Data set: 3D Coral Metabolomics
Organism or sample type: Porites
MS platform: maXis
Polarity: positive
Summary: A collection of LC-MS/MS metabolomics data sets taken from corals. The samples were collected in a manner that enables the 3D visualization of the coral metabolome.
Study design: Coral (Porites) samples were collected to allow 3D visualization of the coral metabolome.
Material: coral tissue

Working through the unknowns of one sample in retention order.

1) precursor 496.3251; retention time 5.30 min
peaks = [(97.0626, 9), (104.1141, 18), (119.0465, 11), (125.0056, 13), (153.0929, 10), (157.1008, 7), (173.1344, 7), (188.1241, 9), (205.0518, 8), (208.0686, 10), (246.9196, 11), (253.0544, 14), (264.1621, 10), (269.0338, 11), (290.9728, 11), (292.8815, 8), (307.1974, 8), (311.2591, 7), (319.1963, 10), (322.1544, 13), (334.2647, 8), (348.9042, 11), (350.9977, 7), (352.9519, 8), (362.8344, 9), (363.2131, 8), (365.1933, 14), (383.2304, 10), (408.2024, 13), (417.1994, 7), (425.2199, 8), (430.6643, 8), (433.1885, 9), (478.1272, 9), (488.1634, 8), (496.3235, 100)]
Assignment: Best ion formula, uncertain: C25H47NNaO7+. Another ion of the same compound would help confirm this.

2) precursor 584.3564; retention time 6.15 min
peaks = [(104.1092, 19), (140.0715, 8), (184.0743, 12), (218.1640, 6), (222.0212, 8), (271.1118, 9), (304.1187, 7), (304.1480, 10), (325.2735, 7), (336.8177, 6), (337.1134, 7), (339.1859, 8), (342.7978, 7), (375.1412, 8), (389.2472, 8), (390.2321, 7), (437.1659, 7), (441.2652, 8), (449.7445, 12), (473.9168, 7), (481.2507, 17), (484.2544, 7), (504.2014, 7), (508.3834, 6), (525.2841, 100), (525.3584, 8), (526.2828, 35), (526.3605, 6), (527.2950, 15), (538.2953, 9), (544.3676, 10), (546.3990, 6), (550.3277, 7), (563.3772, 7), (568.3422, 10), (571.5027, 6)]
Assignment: Mass differences fit C3H9N to 525.2841. Small ions: 140.0715 C7H10NO2+. No confident formula. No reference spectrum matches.

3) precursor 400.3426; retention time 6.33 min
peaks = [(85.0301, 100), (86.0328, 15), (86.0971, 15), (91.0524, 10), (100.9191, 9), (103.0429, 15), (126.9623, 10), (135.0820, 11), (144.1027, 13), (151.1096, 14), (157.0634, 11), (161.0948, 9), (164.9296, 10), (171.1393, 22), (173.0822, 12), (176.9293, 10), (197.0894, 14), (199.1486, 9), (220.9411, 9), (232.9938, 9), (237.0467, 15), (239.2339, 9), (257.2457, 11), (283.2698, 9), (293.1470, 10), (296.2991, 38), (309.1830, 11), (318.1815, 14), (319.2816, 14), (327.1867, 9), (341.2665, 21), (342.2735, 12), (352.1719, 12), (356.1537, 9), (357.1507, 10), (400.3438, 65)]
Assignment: Small ions: 171.1393 C10H19O2+, 144.1027 C7H14NO2+, 86.0971 C5H12N+. No confident formula. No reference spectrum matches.
